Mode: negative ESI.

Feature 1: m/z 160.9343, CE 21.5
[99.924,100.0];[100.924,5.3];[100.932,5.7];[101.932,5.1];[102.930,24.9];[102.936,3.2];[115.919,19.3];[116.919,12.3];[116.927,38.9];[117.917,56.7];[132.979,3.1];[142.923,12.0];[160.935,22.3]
Reads as inorganic or metal-containing ion. (p = 0.80) The spectrum may be mixed. It comes off at 4.6 min.

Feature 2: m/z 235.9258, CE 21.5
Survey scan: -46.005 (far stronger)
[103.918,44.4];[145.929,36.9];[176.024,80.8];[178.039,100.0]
Reads as inorganic or metal-containing ion. A better scan would help confirm this. (p = 0.78). It comes off at 4.6 min.

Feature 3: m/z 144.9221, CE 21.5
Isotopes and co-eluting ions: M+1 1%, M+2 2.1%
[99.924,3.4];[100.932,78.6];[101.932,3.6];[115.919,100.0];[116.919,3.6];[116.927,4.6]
Reads as inorganic or metal-containing ion. (p = 0.80). It comes off at 4.6 min.

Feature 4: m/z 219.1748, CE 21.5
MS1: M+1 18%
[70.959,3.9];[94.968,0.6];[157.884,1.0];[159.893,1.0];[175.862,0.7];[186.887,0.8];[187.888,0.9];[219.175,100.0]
Reads as inorganic or metal-containing ion. A better scan would help confirm this. (p = 0.78). It comes off at 4.6 min.

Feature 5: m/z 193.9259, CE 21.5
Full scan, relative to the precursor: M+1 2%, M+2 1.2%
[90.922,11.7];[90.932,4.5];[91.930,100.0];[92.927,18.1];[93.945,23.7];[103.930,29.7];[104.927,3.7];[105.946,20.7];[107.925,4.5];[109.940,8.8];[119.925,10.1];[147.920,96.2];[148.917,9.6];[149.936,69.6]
Reads as inorganic or metal-containing ion. (p = 0.80). It comes off at 4.6 min.

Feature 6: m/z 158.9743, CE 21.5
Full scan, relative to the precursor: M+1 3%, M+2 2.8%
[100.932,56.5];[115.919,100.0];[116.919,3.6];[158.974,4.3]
Reads as inorganic or metal-containing ion. (p = 0.80). It comes off at 4.6 min.

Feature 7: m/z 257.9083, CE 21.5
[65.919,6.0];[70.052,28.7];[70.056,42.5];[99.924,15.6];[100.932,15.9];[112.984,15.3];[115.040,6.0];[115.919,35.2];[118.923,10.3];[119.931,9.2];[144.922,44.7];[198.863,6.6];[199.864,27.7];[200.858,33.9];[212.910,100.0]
Reads as inorganic or metal-containing ion. (p = 0.80). It comes off at 4.6 min.

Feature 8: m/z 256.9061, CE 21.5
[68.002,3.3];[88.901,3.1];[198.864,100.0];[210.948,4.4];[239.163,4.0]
Reads as inorganic or metal-containing ion. A better scan would help confirm this. (p = 0.78). It comes off at 4.6 min.

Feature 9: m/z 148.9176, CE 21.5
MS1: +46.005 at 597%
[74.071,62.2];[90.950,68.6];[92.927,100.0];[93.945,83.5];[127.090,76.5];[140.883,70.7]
Reads as inorganic or metal-containing ion. (p = 0.65). It comes off at 4.6 min.

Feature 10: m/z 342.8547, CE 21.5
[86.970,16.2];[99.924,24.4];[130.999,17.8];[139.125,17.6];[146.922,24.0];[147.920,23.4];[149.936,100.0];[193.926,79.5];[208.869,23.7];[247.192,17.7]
Reads as inorganic or metal-containing ion. (p = 0.80). It comes off at 4.6 min.

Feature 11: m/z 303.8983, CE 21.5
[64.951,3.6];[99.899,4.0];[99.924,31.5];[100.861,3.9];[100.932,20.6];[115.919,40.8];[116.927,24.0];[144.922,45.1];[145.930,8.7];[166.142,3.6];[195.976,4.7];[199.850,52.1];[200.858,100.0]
Reads as inorganic or metal-containing ion. (p = 0.80). It comes off at 4.6 min.

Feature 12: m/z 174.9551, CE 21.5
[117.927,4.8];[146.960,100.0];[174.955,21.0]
Reads as inorganic or metal-containing ion. (p = 0.80). It comes off at 4.6 min.

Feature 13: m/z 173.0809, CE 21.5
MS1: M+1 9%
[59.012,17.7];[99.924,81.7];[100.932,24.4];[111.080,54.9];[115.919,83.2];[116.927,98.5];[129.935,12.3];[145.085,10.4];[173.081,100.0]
Reads as inorganic or metal-containing ion. (p = 0.80). It comes off at 4.7 min.

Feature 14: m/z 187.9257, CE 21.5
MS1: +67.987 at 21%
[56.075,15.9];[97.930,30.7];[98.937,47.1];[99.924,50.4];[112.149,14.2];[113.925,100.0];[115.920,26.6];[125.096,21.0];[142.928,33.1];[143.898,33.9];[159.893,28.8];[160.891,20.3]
Reads as inorganic or metal-containing ion. (p = 0.80). It comes off at 4.7 min.

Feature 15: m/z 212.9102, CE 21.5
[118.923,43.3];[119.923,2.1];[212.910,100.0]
Reads as inorganic or metal-containing ion. (p = 0.80). It comes off at 4.7 min.

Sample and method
Species: Solanum lycopersicum
MS platform: Thermo Q Exactive Plus Orbitrap
This injection: strain: Moneymaker; treatment: control (no waterlogging); method: C30 reversed phase, negative mode; material: roots; extract: isopropanol/chloroform/methanol lipid extraction; chromatography: Reversed phase; Thermo Accucore C30 (150 x 2.1mm,2.6um)
Data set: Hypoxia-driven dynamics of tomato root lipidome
